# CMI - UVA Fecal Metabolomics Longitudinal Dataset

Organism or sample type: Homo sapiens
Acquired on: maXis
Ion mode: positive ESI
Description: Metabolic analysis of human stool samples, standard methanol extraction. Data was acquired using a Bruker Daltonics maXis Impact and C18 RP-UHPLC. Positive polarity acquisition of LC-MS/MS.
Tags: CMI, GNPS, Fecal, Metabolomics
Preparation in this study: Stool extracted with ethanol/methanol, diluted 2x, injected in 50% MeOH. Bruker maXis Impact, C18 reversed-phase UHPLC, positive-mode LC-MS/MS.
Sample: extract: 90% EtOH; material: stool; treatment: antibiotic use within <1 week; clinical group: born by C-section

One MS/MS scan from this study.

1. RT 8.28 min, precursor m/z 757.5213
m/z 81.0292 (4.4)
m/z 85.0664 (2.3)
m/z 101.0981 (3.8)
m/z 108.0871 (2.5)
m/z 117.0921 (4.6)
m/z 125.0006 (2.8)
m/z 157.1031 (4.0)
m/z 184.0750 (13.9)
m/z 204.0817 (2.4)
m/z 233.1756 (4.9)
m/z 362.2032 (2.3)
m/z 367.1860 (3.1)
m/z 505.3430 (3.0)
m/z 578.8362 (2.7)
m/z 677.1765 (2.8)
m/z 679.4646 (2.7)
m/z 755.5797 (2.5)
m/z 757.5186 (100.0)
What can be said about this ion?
Small ions: 117.0921 C6H13O2+.
